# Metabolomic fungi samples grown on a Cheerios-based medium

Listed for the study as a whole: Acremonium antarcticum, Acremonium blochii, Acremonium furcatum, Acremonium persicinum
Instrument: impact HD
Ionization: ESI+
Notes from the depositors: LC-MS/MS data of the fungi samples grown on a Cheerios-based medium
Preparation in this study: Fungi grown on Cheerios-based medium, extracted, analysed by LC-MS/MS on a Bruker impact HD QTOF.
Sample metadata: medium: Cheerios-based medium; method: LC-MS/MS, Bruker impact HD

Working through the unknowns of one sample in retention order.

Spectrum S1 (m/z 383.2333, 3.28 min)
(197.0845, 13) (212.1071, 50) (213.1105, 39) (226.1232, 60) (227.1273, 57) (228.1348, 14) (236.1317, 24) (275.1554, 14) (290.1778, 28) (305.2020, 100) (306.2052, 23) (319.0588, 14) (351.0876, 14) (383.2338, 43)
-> Likely formula C23H30N2O3 ([M+H]+, ion C23H31N2O3+).
Annotated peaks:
  m/z 197.0845 C13H11NO+•
  m/z 212.1071 C14H14NO+
  m/z 226.1232 C15H16NO+
  m/z 236.1317 C16H16N2+•
  m/z 290.1778 C20H22N2+•
  m/z 305.2020 C21H25N2+ (C2H6O3 lost)
  m/z 383.2338 C23H31N2O3+ (precursor)

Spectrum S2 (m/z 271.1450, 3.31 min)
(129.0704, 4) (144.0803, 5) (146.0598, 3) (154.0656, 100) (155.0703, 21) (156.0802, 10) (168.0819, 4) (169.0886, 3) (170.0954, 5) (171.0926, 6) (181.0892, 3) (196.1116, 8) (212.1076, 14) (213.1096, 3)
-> Tentative composition C16H19N2O2+.
Possible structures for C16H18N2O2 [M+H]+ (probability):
  COC(=O)C1CNC2Cc3c[nH]c4cccc(c34)C2C1 14%
  CN1CC(C(=O)O)CC2c3cccc4[nH]cc(c34)CC21 7%
  clavicipitic acid, CC(C)=CC1NC(C(=O)O)Cc2c[nH]c3cccc1c23 5%
  3-(1H-indol-3-yl)prop-2-ynyl N-butylcarbamate, CCCCNC(=O)OCC#Cc1c[nH]c2ccccc12 4%
  something else 70%
Annotated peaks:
  m/z 144.0803 C10H10N+
  m/z 154.0656 C11H8N+
  m/z 171.0926 C11H11N2+
  m/z 212.1076 C14H14NO+ (C2H5NO lost)

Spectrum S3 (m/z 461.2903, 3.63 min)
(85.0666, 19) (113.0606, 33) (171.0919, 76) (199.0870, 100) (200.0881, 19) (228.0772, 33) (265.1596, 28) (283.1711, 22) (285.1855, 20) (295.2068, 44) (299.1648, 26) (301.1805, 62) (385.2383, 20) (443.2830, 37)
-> Tentative composition C27H41O6+.

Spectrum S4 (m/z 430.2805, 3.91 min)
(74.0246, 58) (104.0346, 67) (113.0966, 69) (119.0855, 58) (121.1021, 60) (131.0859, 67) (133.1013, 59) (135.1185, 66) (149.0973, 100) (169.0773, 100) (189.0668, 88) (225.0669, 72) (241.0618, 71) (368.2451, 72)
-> Likely formula C22H39NO7 ([M+H]+, ion C22H40NO7+). This scan alone may not settle the call.
Possible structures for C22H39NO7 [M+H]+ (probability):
  CCCCCCC(=O)CCCCCCC=CC(OC(C)=O)C(O)C(O)C(N)C(=O)O (in silico) 9%
  CCCCCCC(=O)CCCCCCC=CC(O)C(OC(C)=O)C(O)C(N)C(=O)O (in silico) 3%
  something else 88%
Annotated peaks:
  m/z 74.0246 C2H4NO2+
  m/z 104.0346 C3H6NO3+
  m/z 113.0966 C7H13O+
  m/z 119.0855 C9H11+
  m/z 121.1021 C9H13+
  m/z 131.0859 C10H11+
  m/z 133.1013 C10H13+
  m/z 149.0973 C10H13O+
  m/z 368.2451 C20H34NO5+ (C2H6O2 lost)

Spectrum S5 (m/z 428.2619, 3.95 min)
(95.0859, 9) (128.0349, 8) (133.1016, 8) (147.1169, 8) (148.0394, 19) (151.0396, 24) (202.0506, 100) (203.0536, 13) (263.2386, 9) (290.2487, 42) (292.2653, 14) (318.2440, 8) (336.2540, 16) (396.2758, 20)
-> By mass alone: 147.1169 C11H15+, 133.1016 C10H13+, 128.0349 C5H6NO3+, 95.0859 C7H11+. No confident formula. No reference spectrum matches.

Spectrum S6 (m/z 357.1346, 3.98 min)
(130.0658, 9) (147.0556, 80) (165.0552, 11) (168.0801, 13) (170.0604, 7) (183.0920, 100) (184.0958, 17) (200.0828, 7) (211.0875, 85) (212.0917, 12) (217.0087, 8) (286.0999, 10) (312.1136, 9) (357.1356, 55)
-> Likely formula C21H16N4O2 ([M+H]+, ion C21H17N4O2+).
Possible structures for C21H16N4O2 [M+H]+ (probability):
  CC12NC(=O)C(Cc3c1[nH]c1ccccc31)n1c2nc2ccccc2c1=O 15%
  something else 85%
Annotated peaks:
  m/z 130.0658 C9H8N+
  m/z 147.0556 C8H7N2O+
  m/z 170.0604 C11H8NO+
  m/z 183.0920 C12H11N2+
  m/z 200.0828 C11H10N3O+
  m/z 211.0875 C13H11N2O+
  m/z 312.1136 C20H14N3O+ (CH3NO lost)
  m/z 357.1356 C21H17N4O2+ (precursor)

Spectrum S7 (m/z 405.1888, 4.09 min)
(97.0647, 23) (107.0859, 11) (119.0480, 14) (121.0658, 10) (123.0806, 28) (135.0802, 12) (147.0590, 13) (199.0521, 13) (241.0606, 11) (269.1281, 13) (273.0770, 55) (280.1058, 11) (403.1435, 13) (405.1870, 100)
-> By mass alone: 121.0658 C8H9O+, 107.0859 C8H11+. No confident formula. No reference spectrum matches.

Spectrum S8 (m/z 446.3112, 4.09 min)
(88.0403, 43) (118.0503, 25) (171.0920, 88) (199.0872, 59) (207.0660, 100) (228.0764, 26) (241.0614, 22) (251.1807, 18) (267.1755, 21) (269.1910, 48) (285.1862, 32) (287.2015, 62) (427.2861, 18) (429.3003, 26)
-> Tentative composition C23H44NO7+. This scan alone may not settle the call. Much of the strong signal is not assigned to this ion.

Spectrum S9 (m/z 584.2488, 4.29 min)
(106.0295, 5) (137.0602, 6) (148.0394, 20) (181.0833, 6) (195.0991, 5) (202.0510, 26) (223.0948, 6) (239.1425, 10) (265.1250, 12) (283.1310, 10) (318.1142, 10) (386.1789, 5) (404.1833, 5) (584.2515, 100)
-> [M+H]+ of C31H37NO10; best candidate, uncertain: Pyripyropene A, CC(=O)OCC1(C)C(OC(C)=O)CCC2(C)C1CC(OC(C)=O)C1(C)Oc3cc(-c4cccnc4)oc(=O)c3C(O)C21. Likely class: Steroids and steroid derivatives.
Possible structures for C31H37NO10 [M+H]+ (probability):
  Pyripyropene A, CC(=O)OCC1(C)C(OC(C)=O)CCC2(C)C1CC(OC(C)=O)C1(C)Oc3cc(-c4cccnc4)oc(=O)c3C(O)C21 52%
  CC(=O)OCC1(C)C(OC(C)=O)CCC2(C)C1CC(OC(C)=O)C1(C)Oc3cc(-c4ccncc4)oc(=O)c3C(O)C21 13%
  CC(=O)OCC1(C)C(OC(C)=O)CCC2(C)C1CC(OC(C)=O)C1(C)Oc3cc(-c4ccccn4)oc(=O)c3C(O)C21 7%
  something else 28%
Annotated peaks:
  m/z 106.0295 C6H4NO+
  m/z 137.0602 C8H9O2+
  m/z 148.0394 C8H6NO2+
  m/z 202.0510 C11H8NO3+
  m/z 318.1142 C20H16NO3+
  m/z 404.1833 C22H28O7+•
  m/z 584.2515 C31H38NO10+ (precursor)

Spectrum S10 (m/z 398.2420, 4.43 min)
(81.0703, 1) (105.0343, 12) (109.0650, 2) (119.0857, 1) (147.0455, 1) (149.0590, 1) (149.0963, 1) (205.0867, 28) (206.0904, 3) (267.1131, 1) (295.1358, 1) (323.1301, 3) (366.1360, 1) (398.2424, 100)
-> [M+Na]+ of C21H33N3O3; best candidate, uncertain: CC(C)(C)C(=O)Nc1cc(NC(=O)C(C)(C)C)cc(NC(=O)C(C)(C)C)c1. Likely class: Benzene and substituted derivatives. Another ion of the same compound would help confirm this.
Annotated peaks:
  m/z 105.0343 C7H5O+
  m/z 109.0650 C7H9O+
  m/z 205.0867 C12H13O3+
  m/z 398.2424 C21H33N3NaO3+ (precursor)

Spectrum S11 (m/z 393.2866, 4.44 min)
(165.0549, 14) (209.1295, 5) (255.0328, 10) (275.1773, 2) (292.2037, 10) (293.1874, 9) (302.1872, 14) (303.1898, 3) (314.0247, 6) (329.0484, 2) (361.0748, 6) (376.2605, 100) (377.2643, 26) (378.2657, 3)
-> [M+NH4]+ of C21H33N3O3; best candidate, uncertain: CC(C)(C)C(=O)Nc1cc(NC(=O)C(C)(C)C)cc(NC(=O)C(C)(C)C)c1. Likely class: Benzene and substituted derivatives.
Possible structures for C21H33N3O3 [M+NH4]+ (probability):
  CC(C)(C)C(=O)Nc1cc(NC(=O)C(C)(C)C)cc(NC(=O)C(C)(C)C)c1 65%
  N-[3,5-bis(2-methylbutanoylamino)phenyl]-2-methylbutanamide, CCC(C)C(=O)Nc1cc(NC(=O)C(C)CC)cc(NC(=O)C(C)CC)c1 5%
  something else 30%
Annotated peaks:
  m/z 165.0549 C9H9O3+
  m/z 209.1295 C11H17N2O2+
  m/z 292.2037 C16H26N3O2+
  m/z 293.1874 C16H25N2O3+
  m/z 376.2605 C21H34N3O3+ (NH3 lost)

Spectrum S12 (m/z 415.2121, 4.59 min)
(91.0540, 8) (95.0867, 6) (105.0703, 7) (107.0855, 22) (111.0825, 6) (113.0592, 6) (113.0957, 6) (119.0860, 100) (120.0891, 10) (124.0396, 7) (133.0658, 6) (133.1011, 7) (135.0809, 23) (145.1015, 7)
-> Tentative composition C24H31O6+.
Annotated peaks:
  m/z 91.0540 C7H7+
  m/z 95.0867 C7H11+
  m/z 105.0703 C8H9+
  m/z 107.0855 C8H11+
  m/z 113.0592 C6H9O2+
  m/z 113.0957 C7H13O+
  m/z 119.0860 C9H11+
  m/z 133.0658 C9H9O+
  m/z 133.1011 C10H13+
  m/z 135.0809 C9H11O+
  m/z 145.1015 C11H13+

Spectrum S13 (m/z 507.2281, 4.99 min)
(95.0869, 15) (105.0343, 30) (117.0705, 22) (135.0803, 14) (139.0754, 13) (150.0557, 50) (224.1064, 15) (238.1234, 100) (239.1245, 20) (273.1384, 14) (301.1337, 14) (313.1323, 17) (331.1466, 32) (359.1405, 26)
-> Likely Asperphenamate, O=C(NC(COC(=O)C(Cc1ccccc1)NC(=O)c1ccccc1)Cc1ccccc1)c1ccccc1 (C32H30N2O4, [M+H]+).
Possible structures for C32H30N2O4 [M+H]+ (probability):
  Asperphenamate, O=C(NC(COC(=O)C(Cc1ccccc1)NC(=O)c1ccccc1)Cc1ccccc1)c1ccccc1 82%
  something else 18%
Annotated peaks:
  m/z 105.0343 C7H5O+ benzoyl
  m/z 117.0705 C9H9+
  m/z 135.0803 C9H11O+
  m/z 139.0754 C8H11O2+
  m/z 150.0557 C8H8NO2+
  m/z 238.1234 C16H16NO+
  m/z 273.1384 C19H17N2+
  m/z 301.1337 C20H17N2O+
  m/z 313.1323 C18H19NO4+•
  m/z 331.1466 C21H19N2O2+
  m/z 359.1405 C22H19N2O3+

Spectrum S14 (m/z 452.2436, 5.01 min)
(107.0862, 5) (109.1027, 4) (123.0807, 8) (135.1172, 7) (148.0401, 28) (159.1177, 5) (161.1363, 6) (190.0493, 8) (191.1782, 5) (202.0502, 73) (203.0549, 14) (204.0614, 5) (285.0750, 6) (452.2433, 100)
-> By mass alone: 159.1177 C12H15+, 135.1172 C10H15+, 107.0862 C8H11+. No confident formula. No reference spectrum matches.

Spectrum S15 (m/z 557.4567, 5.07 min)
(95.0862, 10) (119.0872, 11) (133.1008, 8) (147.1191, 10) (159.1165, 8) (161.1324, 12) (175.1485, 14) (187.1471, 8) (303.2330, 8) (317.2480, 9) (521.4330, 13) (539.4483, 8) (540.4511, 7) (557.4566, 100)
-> Tentative composition C36H61O4+.
Annotated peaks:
  m/z 95.0862 C7H11+
  m/z 133.1008 C10H13+
  m/z 159.1165 C12H15+
  m/z 161.1324 C12H17+
  m/z 175.1485 C13H19+
  m/z 303.2330 C20H31O2+
  m/z 317.2480 C21H33O2+
  m/z 539.4483 C36H59O3+ (H2O lost)
  m/z 557.4566 C36H61O4+ (precursor)
